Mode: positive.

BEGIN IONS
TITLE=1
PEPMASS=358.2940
91.050 5
93.066 5
95.081 12
97.062 7
105.069 21 C8H9+
107.084 21 C8H11+
109.094 19
111.088 4
119.082 11
121.099 18
133.101 4 C10H13+
139.110 7 C9H15O+
151.112 7 C10H15O+
287.236 15 C20H31O+
293.244 23 C19H33O2+
294.246 5
305.245 100 C20H33O2+
306.249 21
323.257 67 C20H35O3+
324.260 15
339.261 5
END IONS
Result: Likely formula C20H36O4 ([M+NH4]+, ion C20H40NO4+). Retention time: 20.5 min.

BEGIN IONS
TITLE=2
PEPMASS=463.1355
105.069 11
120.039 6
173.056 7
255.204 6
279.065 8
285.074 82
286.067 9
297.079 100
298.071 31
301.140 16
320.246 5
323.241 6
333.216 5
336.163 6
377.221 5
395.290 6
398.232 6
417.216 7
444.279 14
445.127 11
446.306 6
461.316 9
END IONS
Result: No annotation. Retention time: 20.3 min.

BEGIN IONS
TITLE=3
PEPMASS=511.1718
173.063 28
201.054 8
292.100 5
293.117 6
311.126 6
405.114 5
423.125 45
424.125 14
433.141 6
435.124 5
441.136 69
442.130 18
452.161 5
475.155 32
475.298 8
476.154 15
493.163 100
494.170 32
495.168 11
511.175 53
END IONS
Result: Formula candidates: C23H27F3N4O4P+ (92% of fragment height). Retention time: 21.1 min.

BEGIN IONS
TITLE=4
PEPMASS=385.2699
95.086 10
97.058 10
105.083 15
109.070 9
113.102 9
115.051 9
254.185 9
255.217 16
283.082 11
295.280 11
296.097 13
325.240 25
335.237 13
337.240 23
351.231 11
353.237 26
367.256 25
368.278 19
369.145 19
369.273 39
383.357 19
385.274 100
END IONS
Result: Precursor loses H2O to 367.256. Low-mass fragments fit 95.086 C7H11+. Retention time: 20.7 min.

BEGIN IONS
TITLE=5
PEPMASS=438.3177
335.235 5 C24H31O+
353.246 10 C24H33O2+
367.264 8 C25H35O2+
369.274 12
385.271 100 C25H37O3+
386.276 22
387.286 8
END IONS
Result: [M+NH4]+ of C25H40O5; best candidate, uncertain: COC(=O)CCC(C)C1CCC2C3C(O)CC4CC(=O)CCC4(C)C3CC(O)C12C. Retention time: 20.6 min.
Chance of each structure for C25H40O5 [M+NH4]+: COC(=O)CCC(C)C1CCC2C3C(O)CC4CC(=O)CCC4(C)C3CC(O)C12C: 52% | other: 48%

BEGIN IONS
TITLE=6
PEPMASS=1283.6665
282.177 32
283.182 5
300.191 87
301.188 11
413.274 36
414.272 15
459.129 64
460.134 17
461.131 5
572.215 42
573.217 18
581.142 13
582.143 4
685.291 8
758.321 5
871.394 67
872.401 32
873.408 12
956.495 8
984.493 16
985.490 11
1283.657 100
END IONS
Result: Tentatively Actinomycin Pip 2, Cc1c2oc3c(C)ccc(C(=O)NC4C(O)=NC(C(C)C)C(=O)N5CCCCC5C(=O)N(C)CC(=O)N(C)C(C(C)C)C(=O)OC4C)c3nc-2c(C(=O)NC2C(O)=NC(C(C)C)C(=O)N3CCCCC3C(=O)N(C)CC(=O)N(C)C(C(C)C)C(=O)OC2C)c(N)c1=O or a related isomer (C64H90N12O16, [M+H]+). Retention time: 21.1 min.

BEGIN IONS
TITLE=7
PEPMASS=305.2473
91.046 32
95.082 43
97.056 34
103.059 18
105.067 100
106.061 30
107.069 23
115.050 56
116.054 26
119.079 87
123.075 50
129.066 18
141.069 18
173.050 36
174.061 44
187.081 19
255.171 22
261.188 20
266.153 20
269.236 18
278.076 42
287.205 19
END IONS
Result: Ion formula C20H33O2+; adduct and structure open. Another ion of the same compound would help confirm this. Much of the strong signal is not assigned to this ion. Retention time: 20.5 min.

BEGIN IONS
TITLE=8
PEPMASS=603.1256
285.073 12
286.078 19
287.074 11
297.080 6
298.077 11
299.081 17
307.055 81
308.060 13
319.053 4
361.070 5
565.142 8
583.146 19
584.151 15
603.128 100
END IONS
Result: [M+Na]+ of C33H24O10; best candidate, uncertain: Cc1cc(=O)c2c(Cc3cc(O)c(Cc4c(O)cc(Cc5cccc6oc(C)cc(=O)c56)oc4=O)c(=O)o3)cccc2o1. Another ion of the same compound would help confirm this. Retention time: 21.0 min.

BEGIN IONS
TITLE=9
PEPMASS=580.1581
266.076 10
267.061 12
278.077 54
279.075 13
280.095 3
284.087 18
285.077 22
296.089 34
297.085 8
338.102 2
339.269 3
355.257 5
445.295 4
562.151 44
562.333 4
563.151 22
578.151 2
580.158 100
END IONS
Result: Formula candidates: C31H27NNaO9+ (83% of fragment height); C33H26NO9+ (83% of fragment height); C25H30N3O11S+ (83% of fragment height). Top candidate: [M+Na]+ of C31H27NO9. Assuming C31H27NNaO9+: fragments: 562.151 C31H25NNaO8+, 338.102 C19H16NO5+, 297.085 C19H14NaO2+, 279.075 C19H12NaO+, 278.077 C15H13NNaO3+, 266.076 C14H13NNaO3+. Retention time: 20.3 min.

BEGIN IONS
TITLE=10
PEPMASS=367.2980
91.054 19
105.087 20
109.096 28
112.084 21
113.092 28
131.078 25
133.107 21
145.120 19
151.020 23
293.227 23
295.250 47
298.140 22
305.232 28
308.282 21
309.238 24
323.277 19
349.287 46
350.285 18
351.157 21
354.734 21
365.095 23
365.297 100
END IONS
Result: Precursor loses H2O to 349.287. Retention time: 21.2 min.

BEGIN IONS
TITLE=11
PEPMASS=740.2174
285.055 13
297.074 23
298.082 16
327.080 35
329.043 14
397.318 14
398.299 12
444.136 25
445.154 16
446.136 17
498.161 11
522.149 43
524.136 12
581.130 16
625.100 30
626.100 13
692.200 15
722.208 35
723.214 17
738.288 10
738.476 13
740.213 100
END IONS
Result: Formula candidates: C29H43NO19P+ (96% of fragment height). Top candidate: [M+H]+ of C29H42NO19P. Assuming C29H43NO19P+: peaks explained: 722.208 C29H41NO18P+, 445.154 C16H29O14+. Precursor loses H2O to 722.208. Retention time: 21.2 min.

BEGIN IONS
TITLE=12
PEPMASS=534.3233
98.002 4
99.022 6
105.066 5
119.080 2
126.036 29 C6H8NS+
127.039 2
480.292 32 C30H42NO2S+
481.292 11
482.293 3 C26H44NO5S+
498.303 39 C30H44NO3S+
499.301 12
500.316 3
516.312 24 C30H46NO4S+
517.314 9
518.306 3
534.323 100 C30H48NO5S+ (precursor)
END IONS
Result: Tentative composition C30H48NO5S+. Retention time: 20.5 min.
Chance of each structure for C30H47NO5S [M+H]+: Cc1ncsc1CCOC(=O)CCC(C)C1CCC2C3C(O)CC4CC(O)CCC4(C)C3CC(O)C12C (in silico): 15% | other: 85%

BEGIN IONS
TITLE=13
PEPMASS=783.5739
124.989 5
321.258 4 C24H33+
339.269 5 C24H35O+
355.266 14
356.266 10
357.275 100 C24H37O2+
358.280 20
363.246 46
364.249 5
373.271 16 C24H37O3+
374.272 14
375.283 15
376.280 6
392.118 6
737.342 5
765.562 6 C48H77O7+
766.582 6
END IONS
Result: Likely formula C48H78O8 ([M+H]+, ion C48H79O8+). Retention time: 20.6 min.
Chance of each structure for C48H78O8 [M+H]+: CC(CCC(=O)OC1CCC2(C)C(C1)CC(O)C1C2CC(O)C2(C)C(C(C)CCC(=O)O)CCC12)C1CCC2C3CCC4CC(O)CCC4(C)C3CC(O)C12C: 21% | CC(CCC(=O)OC1CCC2(C)C(C1)CC(O)C1C2CC(O)C2(C)C(C(C)CCC(=O)O)CCC12)C1CCC2C3C(O)CC4CC(O)CCC4(C)C3CCC12C: 17% | CC(CCC(=O)O)C1CCC2C3C(O)CC4CC(OC(=O)CCC(C)C5CCC6C7C(O)CC8CC(O)CCC8(C)C7CC(O)C56C)CCC4(C)C3CCC12C: 16% | other: 46%

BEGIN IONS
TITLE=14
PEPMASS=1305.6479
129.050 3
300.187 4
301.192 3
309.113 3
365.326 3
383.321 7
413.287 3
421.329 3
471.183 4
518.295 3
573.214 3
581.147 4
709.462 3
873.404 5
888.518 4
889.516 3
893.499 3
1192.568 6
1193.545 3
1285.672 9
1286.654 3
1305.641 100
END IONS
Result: Likely formula C64H90N12O16 ([M+Na]+, ion C64H90N12NaO16+). Another ion of the same compound would help confirm this. Retention time: 21.2 min.

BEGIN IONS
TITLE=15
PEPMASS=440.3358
105.069 7 C8H9+
119.083 5 C9H11+
319.240 4
337.252 10 C24H33O+
369.276 100 C25H37O2+
370.280 21
371.280 4
387.288 43 C25H39O3+
388.289 8
END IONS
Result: Likely Cholic Acid, Methyl Ester, COC(=O)CCC(C)C1CCC2C3C(O)CC4CC(O)CCC4(C)C3CC(O)C12C or a close isomer (C25H42O5, [M+NH4]+). Retention time: 20.4 min.
Chance of each structure for C25H42O5 [M+NH4]+: Homocholic acid, CC(CCCC(=O)O)C1CCC2C3C(O)CC4CC(O)CCC4(C)C3CC(O)C12C: 7% | 7-Methyl-cholic acid, CC(CCC(=O)O)C1CCC2C3C(CC(O)C12C)C1(C)CCC(O)CC1CC3(C)O: 6% | Cholic Acid, Methyl Ester, COC(=O)CCC(C)C1CCC2C3C(O)CC4CC(O)CCC4(C)C3CC(O)C12C: 6% | COC(=O)CCC(C)C1CC(O)C2C3C(O)CC4CC(O)CCC4(C)C3CCC12C: 4% | other: 77%

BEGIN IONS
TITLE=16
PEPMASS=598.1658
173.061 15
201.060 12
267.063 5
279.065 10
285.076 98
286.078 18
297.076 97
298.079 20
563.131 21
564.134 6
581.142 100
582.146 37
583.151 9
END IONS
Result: Formula candidates: C28H28N3O12+ (95% of fragment height). Retention time: 21.0 min.

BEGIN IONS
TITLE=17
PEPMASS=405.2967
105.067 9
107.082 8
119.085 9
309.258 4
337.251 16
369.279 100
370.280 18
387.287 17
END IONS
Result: No confident match or formula. Retention time: 20.5 min.

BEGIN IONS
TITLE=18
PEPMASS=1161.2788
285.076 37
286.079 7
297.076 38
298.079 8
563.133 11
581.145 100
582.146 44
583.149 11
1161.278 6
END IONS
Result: Ion formula C66H49O20+; adduct and structure open. Another ion of the same compound would help confirm this. Much of the strong signal is not assigned to this ion. Retention time: 21.0 min.

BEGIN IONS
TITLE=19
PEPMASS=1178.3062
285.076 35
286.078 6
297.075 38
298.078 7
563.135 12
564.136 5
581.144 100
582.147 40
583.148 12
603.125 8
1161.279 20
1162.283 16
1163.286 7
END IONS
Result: Ion formula C66H52NO20+; adduct and structure open. Another ion of the same compound would help confirm this. Much of the strong signal is not assigned to this ion. Retention time: 21.0 min.

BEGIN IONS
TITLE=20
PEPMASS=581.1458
173.061 10
201.058 6
279.064 10 C17H11O4+
285.075 99 C16H13O5+
286.078 16
297.076 100 C17H13O5+
298.079 18
563.132 21 C33H23O9+
564.139 9
581.143 29 C33H25O10+ (precursor)
END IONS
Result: [M+H]+ of C33H24O10; best candidate, uncertain: Cc1cc(=O)c2c(Cc3cc(O)c(Cc4c(O)cc(Cc5cccc6oc(C)cc(=O)c56)oc4=O)c(=O)o3)cccc2o1. Retention time: 20.9 min.
Chance of each structure: Cc1cc(=O)c2c(Cc3cc(O)c(Cc4c(O)cc(Cc5cccc6oc(C)cc(=O)c56)oc4=O)c(=O)o3)cccc2o1 as [M+H]+: 62% | Cc1cc(=O)c2c(Cc3cc(O)c(Cc4c(O)cc(Cc5cccc6c5C(=O)CC(C)(O)O6)oc4=O)c(=O)o3)cccc2o1 as [M+H-H2O]+: 9% | other: 29%

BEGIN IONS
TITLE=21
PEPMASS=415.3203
96.086 5
103.050 4
105.067 12
107.086 7 C8H11+
109.099 5
117.076 4
119.080 7
121.095 4
255.212 4 C19H27+
270.083 7
271.190 4
287.201 4 C19H27O2+
289.208 6
302.107 7
357.290 5
395.292 16
396.304 10
397.306 100 C27H41O2+
398.316 20
399.312 9
413.289 5
415.316 16 C27H43O3+ (precursor)
END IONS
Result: Likely formula C27H42O3 ([M+H]+, ion C27H43O3+). Retention time: 20.9 min.

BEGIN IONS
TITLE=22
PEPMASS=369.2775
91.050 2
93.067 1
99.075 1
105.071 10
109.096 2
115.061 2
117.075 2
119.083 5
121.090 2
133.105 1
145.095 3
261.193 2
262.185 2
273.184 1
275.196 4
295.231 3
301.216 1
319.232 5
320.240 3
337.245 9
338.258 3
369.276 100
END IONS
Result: Tentative composition C25H37O2+. Another ion of the same compound would help confirm this. Retention time: 20.4 min.

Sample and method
Organism or sample type: Bacteria (unidentified marine isolate)
Instrument: micrOTOF-Q II
Insecticidal activity class: B
Extract: ethyl acetate
Material: bacterial culture extract
Method: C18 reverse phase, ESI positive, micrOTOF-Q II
Medium: A1 liquid medium
Study: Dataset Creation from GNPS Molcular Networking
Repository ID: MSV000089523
